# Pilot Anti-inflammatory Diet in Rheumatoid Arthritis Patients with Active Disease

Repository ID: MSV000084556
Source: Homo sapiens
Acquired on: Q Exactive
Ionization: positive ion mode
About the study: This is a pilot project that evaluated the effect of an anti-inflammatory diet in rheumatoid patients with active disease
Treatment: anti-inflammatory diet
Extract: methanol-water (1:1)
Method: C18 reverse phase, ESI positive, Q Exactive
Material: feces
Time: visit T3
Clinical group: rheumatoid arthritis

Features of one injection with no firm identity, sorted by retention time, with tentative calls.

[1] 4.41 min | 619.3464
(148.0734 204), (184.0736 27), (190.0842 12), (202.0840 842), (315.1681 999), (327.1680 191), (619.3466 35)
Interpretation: [M+Na]+ of C33H48N4O6, probably Stercobilinogen, CCC1C(=O)NC(Cc2[nH]c(Cc3[nH]c(CC4NC(=O)C(C)C4CC)c(C)c3CCC(=O)O)c(CCC(=O)O)c2C)C1C.
Structure candidates for C33H48N4O6 [M+Na]+, most likely first: Stercobilinogen, CCC1C(=O)NC(Cc2[nH]c(Cc3[nH]c(CC4NC(=O)C(C)C4CC)c(C)c3CCC(=O)O)c(CCC(=O)O)c2C)C1C (0.77); none of these (0.23)
Peak assignments: 619.3466: C33H48N4NaO6+ (precursor); 202.0840: C10H13NNaO2+; 148.0734: C7H11NNaO+

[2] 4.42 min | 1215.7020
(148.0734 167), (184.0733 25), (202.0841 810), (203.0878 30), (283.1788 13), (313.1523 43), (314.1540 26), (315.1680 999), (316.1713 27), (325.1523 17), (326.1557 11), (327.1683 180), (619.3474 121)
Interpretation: Ion formula probably C66H96N8NaO12+. Likely class: Tetrapyrroles and derivatives.
Structure candidates for C33H48N4O6 [2M+Na]+, most likely first: Stercobilinogen, CCC1C(=O)NC(Cc2[nH]c(Cc3[nH]c(CC4NC(=O)C(C)C4CC)c(C)c3CCC(=O)O)c(CCC(=O)O)c2C)C1C (0.30); none of these (0.70)
Peak assignments: 148.0734: C7H11NNaO+

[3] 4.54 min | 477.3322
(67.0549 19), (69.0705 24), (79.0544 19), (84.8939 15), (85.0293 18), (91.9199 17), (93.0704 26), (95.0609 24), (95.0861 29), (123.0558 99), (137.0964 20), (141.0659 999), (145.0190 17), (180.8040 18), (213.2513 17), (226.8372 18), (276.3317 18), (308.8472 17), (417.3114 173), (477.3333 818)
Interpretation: Ion formula probably C27H45N2O5+.
Peak assignments: 477.3333: C27H45N2O5+ (precursor); 417.3114: C25H41N2O3+ (loss of C2H4O2); 141.0659: C6H9N2O2+; 123.0558: C6H7N2O+

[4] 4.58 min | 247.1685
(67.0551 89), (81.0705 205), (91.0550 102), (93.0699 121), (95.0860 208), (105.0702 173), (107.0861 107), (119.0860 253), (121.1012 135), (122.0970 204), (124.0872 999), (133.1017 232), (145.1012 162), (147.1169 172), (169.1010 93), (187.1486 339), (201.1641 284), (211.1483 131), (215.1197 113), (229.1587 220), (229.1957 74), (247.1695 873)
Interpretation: Composition C16H23O2+; not identified further.
Peak assignments: 247.1695: C16H23O2+ (precursor); 229.1587: C16H21O+ (loss of H2O); 211.1483: C16H19+ (loss of 2 H2O); 201.1641: C15H21+ (loss of CH2O2); 187.1486: C14H19+ (loss of C2H4O2); 169.1010: C13H13+ (loss of C3H10O2); 147.1169: C11H15+ (loss of C5H8O2); 145.1012: C11H13+ (loss of C5H10O2); 133.1017: C10H13+ (loss of C6H10O2); 121.1012: C9H13+ (loss of C7H10O2); 119.0860: C9H11+ (loss of C7H12O2); 107.0861: C8H11+ (loss of C8H12O2); 105.0702: C8H9+ (loss of C8H14O2); 95.0860: C7H11+ (loss of C9H12O2); 93.0699: C7H9+ (loss of C9H14O2); 91.0550: C7H7+ (loss of C9H16O2); 81.0705: C6H9+ (loss of C10H14O2); 67.0551: C5H7+ (loss of C11H16O2)

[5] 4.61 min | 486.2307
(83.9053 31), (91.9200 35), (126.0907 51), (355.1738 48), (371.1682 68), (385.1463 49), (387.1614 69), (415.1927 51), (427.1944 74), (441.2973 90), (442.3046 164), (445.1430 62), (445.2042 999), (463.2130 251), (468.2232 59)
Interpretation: Formula candidates: C18H36N3O12+ (52% of fragment height).

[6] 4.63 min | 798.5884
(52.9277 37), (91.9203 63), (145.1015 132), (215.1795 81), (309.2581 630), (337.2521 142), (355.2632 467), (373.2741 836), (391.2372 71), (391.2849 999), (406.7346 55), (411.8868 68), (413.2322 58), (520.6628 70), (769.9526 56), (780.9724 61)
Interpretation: [2M+NH4]+ of C24H38O4; probably 12-Ketolithocholic acid, CC(CCC(=O)O)C1CCC2C3CCC4CC(O)CCC4(C)C3CC(=O)C12C or a near isomer. This ion alone may not settle the call.
Peak assignments: 413.2322: C25H33O5+; 391.2849: C24H39O4+; 373.2741: C24H37O3+; 355.2632: C24H35O2+; 337.2521: C24H33O+; 309.2581: C23H33+; 215.1795: C16H23+; 145.1015: C11H13+

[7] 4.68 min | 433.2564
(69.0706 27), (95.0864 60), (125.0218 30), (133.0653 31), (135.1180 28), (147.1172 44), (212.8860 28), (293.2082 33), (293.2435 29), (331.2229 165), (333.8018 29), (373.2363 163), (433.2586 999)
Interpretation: Ion formula probably C23H38NaO6+.
Structure candidates for C23H38O6 [M+Na]+, most likely first: COC(=O)CC12CCC(O1)C(C)(CCCC(C)C(CC=C(C)C)OC(C)=O)OC2 (0.13); C=C(C)CCC(OC(C)=O)C(C)CCCC1(C)OCC2(CC(=O)OC)CCC1O2 (0.07); none of these (0.80)
Peak assignments: 433.2586: C23H38NaO6+ (precursor); 373.2363: C21H34NaO4+ (loss of C2H4O2); 293.2082: C16H30NaO3+ (loss of C7H8O3); 147.1172: C11H15+; 135.1180: C10H15+; 133.0653: C9H9O+; 125.0218: C4H6NaO3+; 95.0864: C7H11+; 69.0706: C5H9+

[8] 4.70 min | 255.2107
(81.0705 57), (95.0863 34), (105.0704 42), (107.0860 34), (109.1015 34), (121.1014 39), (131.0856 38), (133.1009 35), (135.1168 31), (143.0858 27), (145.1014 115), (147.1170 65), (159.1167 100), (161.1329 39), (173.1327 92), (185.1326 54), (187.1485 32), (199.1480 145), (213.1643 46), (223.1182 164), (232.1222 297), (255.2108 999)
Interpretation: Ion formula probably C19H27+. Possibly formed in the source.
Peak assignments: 255.2108: C19H27+ (precursor); 213.1643: C16H21+ (loss of C3H6); 199.1480: C15H19+ (loss of C4H8); 187.1485: C14H19+ (loss of C5H8); 185.1326: C14H17+ (loss of C5H10); 173.1327: C13H17+ (loss of C6H10); 161.1329: C12H17+ (loss of C7H10); 159.1167: C12H15+ (loss of C7H12); 147.1170: C11H15+ (loss of C8H12); 145.1014: C11H13+ (loss of C8H14); 143.0858: C11H11+ (loss of C8H16); 135.1168: C10H15+ (loss of C9H12); 133.1009: C10H13+ (loss of C9H14); 131.0856: C10H11+ (loss of C9H16); 121.1014: C9H13+ (loss of C10H14); 109.1015: C8H13+ (loss of C11H14); 107.0860: C8H11+ (loss of C11H16); 105.0704: C8H9+ (loss of C11H18); 95.0863: C7H11+ (loss of C12H16); 81.0705: C6H9+ (loss of C13H18)

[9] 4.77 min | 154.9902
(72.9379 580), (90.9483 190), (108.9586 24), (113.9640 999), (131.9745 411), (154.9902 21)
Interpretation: Reads as inorganic or metal-containing ion.

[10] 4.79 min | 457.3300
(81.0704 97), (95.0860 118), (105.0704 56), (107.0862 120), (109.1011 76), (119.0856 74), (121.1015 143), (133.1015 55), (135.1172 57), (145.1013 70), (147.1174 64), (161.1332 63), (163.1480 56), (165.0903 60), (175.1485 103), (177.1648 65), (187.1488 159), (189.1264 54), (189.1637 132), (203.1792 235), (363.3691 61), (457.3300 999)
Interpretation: Ion C29H45O4+, likely [M+H]+ of C29H44O4; structure open.
Peak assignments: 457.3300: C29H45O4+ (precursor); 203.1792: C15H23+; 189.1637: C14H21+; 187.1488: C14H19+; 177.1648: C13H21+; 175.1485: C13H19+; 163.1480: C12H19+; 161.1332: C12H17+; 147.1174: C11H15+; 145.1013: C11H13+; 135.1172: C10H15+; 133.1015: C10H13+; 121.1015: C9H13+; 119.0856: C9H11+; 109.1011: C8H13+; 107.0862: C8H11+; 105.0704: C8H9+; 95.0860: C7H11+; 81.0704: C6H9+

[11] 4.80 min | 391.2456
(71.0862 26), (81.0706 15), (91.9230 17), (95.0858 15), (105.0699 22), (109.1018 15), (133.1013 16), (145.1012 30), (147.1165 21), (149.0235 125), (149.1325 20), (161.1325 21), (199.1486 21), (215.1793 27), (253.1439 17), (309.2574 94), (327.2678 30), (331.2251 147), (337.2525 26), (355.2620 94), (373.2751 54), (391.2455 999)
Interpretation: Ion C21H36NaO5+, likely [M+Na]+ of C21H36O5; structure open.
Peak assignments: 391.2455: C21H36NaO5+ (precursor); 331.2251: C19H32NaO3+ (loss of C2H4O2); 253.1439: C14H21O4+ (loss of C7H15NaO); 215.1793: C16H23+ (loss of C5H13NaO5); 199.1486: C15H19+ (loss of C6H17NaO5); 161.1325: C12H17+; 149.1325: C11H17+; 149.0235: C8H5O3+; 147.1165: C11H15+; 145.1012: C11H13+; 133.1013: C10H13+; 109.1018: C8H13+; 105.0699: C8H9+; 95.0858: C7H11+; 81.0706: C6H9+; 71.0862: C5H11+

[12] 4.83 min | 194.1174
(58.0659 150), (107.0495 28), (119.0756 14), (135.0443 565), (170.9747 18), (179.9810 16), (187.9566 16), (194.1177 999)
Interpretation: Tentatively (4-carboxyphenyl)methyl-trimethylazanium, C[N+](C)(C)Cc1ccc(C(=O)O)cc1 (C11H16NO2, [M]+).
Structure candidates for C11H16NO2 [M]+, most likely first: (4-carboxyphenyl)methyl-trimethylazanium, C[N+](C)(C)Cc1ccc(C(=O)O)cc1 (0.58); (3-carboxyphenyl)methyl-trimethylazanium, C[N+](C)(C)Cc1cccc(C(=O)O)c1 (0.06); none of these (0.36)
Peak assignments: 194.1177: C11H16NO2+ (precursor); 135.0443: C8H7O2+ (loss of C3H9N); 107.0495: C7H7O+ (loss of C4H9NO); 58.0659: C3H8N+ (loss of C8H8O2)

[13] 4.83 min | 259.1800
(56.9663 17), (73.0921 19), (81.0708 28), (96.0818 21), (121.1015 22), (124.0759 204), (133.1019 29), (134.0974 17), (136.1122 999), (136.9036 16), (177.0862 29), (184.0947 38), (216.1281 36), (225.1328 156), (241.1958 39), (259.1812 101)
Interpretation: Ion formula probably C16H23N2O+.
Peak assignments: 259.1812: C16H23N2O+ (precursor); 136.1122: C9H14N+ (loss of C7H9NO); 124.0759: C7H10NO+ (loss of C9H13N)

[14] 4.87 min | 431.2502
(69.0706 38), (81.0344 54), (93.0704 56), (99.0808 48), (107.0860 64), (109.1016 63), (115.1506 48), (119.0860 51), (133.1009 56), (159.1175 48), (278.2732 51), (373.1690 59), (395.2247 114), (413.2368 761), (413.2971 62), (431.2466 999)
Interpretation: Low-mass fragments fit 159.1175 C12H15+, 133.1009 C10H13+, 119.0860 C9H11+, 109.1016 C8H13+, 107.0860 C8H11+, 99.0808 C6H11O+, 93.0704 C7H9+, 81.0344 C5H5O+, 69.0706 C5H9+.

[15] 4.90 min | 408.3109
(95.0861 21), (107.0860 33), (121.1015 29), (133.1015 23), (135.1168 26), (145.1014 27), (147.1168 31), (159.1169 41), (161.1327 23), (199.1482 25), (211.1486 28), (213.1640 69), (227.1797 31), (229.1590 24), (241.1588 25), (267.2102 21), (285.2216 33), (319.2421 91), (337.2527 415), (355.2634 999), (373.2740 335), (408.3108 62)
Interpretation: [M+NH4]+ of C24H38O4; probably 7alpha-hydroxy-3-oxo-5beta-cholan-24-oate, CC(CCC(=O)O)C1CCC2C3C(O)CC4CC(=O)CCC4(C)C3CCC12C or a near isomer.
Structure candidates for C24H38O4 [M+NH4]+, most likely first: 12alpha-hydroxy-3-oxo-5beta-cholan-24-oate, CC(CCC(=O)O)C1CCC2C3CCC4CC(=O)CCC4(C)C3CC(O)C12C (0.28); 7alpha-hydroxy-3-oxo-5beta-cholan-24-oate, CC(CCC(=O)O)C1CCC2C3C(O)CC4CC(=O)CCC4(C)C3CCC12C (0.21); CC(CCC(=O)O)C1CCC2C3CC(=O)C4CC(O)CCC4(C)C3CCC12C (0.03); none of these (0.48)
Peak assignments: 408.3108: C24H42NO4+ (precursor); 373.2740: C24H37O3+ (loss of H2O + NH3); 355.2634: C24H35O2+ (loss of 2 H2O + NH3); 337.2527: C24H33O+ (loss of H9NO3); 319.2421: C24H31+ (loss of H11NO4); 213.1640: C16H21+ (loss of C8H21NO4); 159.1169: C12H15+

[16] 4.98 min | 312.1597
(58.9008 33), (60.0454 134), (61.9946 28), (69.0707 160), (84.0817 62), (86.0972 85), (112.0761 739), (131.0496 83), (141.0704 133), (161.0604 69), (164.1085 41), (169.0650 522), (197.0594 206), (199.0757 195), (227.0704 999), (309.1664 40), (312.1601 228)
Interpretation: [M+H]+ of C19H21NO3, probably Piperettine, O=C(C=CC=CC=Cc1ccc2c(c1)OCO2)N1CCCCC1.
Structure candidates for C19H21NO3 [M+H]+, most likely first: Piperettine, O=C(C=CC=CC=Cc1ccc2c(c1)OCO2)N1CCCCC1 (0.71); none of these (0.29)
Peak assignments: 312.1601: C19H22NO3+ (precursor); 227.0704: C14H11O3+ from *C(=O)C=CC=CC=Cc1ccc2c(c1)OCO2; 199.0757: C13H11O2+ from *C=CC=CC=Cc1ccc2c(c1)OCO2; 197.0594: C13H9O2+ (loss of C6H13NO); 169.0650: C12H9O+ (loss of C7H13NO2); 161.0604: C10H9O2+ (loss of C9H13NO); 141.0704: C11H9+ (loss of C8H13NO3); 131.0496: C9H7O+ (loss of C10H15NO2); 112.0761: C6H10NO+ from *C(=O)N1CCCCC1; 86.0972: C5H12N+ from *N1CCCCC1; 84.0817: C5H10N+ tetrahydropyridinium (piperidine type); 69.0707: C5H9+; 60.0454: C2H6NO+

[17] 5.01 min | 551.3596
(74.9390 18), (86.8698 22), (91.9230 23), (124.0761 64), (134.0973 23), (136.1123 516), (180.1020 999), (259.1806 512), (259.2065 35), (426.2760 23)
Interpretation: Low-mass fragments fit 136.1123 C9H14N+, 124.0761 C7H10NO+. Formula candidates: C32H47N4O4+ (88% of fragment height).

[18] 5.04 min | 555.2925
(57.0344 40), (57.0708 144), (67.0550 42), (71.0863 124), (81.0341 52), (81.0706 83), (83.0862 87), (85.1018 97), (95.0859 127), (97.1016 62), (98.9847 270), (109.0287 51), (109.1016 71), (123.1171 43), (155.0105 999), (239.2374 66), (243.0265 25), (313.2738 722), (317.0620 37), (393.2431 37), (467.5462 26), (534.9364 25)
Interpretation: Likely the lipid LPI 16:0 (C25H49O12P, [M+H-H2O]+).
Peak assignments: 313.2738: C19H37O3+; 239.2374: C16H31O+; 155.0105: C3H8O5P+; 123.1171: C9H15+; 109.1016: C8H13+; 109.0287: C6H5O2+; 98.9847: H4O4P+; 97.1016: C7H13+; 95.0859: C7H11+; 85.1018: C6H13+; 83.0862: C6H11+; 81.0706: C6H9+; 81.0341: C5H5O+; 71.0863: C5H11+; 67.0550: C5H7+; 57.0708: C4H9+

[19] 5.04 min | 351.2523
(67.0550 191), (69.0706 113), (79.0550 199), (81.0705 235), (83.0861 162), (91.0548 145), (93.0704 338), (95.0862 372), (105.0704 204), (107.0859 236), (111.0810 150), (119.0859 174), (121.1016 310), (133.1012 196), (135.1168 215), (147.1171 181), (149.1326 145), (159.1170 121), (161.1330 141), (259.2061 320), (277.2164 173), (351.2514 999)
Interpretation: Formula candidates: C21H35O4+ (100% of fragment height). The first would be C21H34O4 as [M+H]+. Under C21H35O4+: main product ions: 277.2164 C18H29O2+, 259.2061 C18H27O+, 161.1330 C12H17+, 159.1170 C12H15+, 149.1326 C11H17+, 147.1171 C11H15+, 135.1168 C10H15+, 133.1012 C10H13+, 121.1016 C9H13+, 119.0859 C9H11+, 111.0810 C7H11O+, 107.0859 C8H11+, 105.0704 C8H9+, 95.0862 C7H11+, 93.0704 C7H9+, 91.0548 C7H7+, 83.0861 C6H11+, 81.0705 C6H9+, 79.0550 C6H7+, 69.0706 C5H9+, 67.0550 C5H7+.

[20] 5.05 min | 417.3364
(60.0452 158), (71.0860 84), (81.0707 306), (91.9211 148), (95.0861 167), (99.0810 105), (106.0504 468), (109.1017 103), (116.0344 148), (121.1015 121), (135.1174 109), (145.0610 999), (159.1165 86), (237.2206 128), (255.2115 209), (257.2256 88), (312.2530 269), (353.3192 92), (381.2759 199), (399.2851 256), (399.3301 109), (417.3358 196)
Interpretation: Ion formula probably C27H45O3+. A better scan would help confirm this. Much of the strong signal is not assigned to this ion.

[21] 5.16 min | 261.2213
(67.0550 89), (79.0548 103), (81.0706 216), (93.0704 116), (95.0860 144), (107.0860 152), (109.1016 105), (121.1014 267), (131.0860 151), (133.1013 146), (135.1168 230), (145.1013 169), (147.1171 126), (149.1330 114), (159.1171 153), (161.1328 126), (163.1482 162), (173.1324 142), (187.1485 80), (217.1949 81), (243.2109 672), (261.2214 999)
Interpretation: Tentatively the lipid FA 18:3 (C18H30O2, [M+H-H2O]+).
Peak assignments: 261.2214: C18H29O+ (precursor); 243.2109: C18H27+ (loss of H2O); 217.1949: C16H25+ (loss of C2H4O); 187.1485: C14H19+ (loss of C4H10O); 173.1324: C13H17+ (loss of C5H12O); 163.1482: C12H19+ (loss of C6H10O); 161.1328: C12H17+ (loss of C6H12O); 159.1171: C12H15+ (loss of C6H14O); 149.1330: C11H17+ (loss of C7H12O); 147.1171: C11H15+ (loss of C7H14O); 145.1013: C11H13+ (loss of C7H16O); 135.1168: C10H15+ (loss of C8H14O); 133.1013: C10H13+ (loss of C8H16O); 131.0860: C10H11+ (loss of C8H18O); 121.1014: C9H13+ (loss of C9H16O); 109.1016: C8H13+ (loss of C10H16O); 107.0860: C8H11+ (loss of C10H18O); 95.0860: C7H11+ (loss of C11H18O); 93.0704: C7H9+ (loss of C11H20O); 81.0706: C6H9+ (loss of C12H20O); 79.0548: C6H7+ (loss of C12H22O); 67.0550: C5H7+ (loss of C13H22O)

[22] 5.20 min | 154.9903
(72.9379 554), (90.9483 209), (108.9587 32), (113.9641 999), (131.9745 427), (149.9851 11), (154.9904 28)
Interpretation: Reads as inorganic or metal-containing ion.
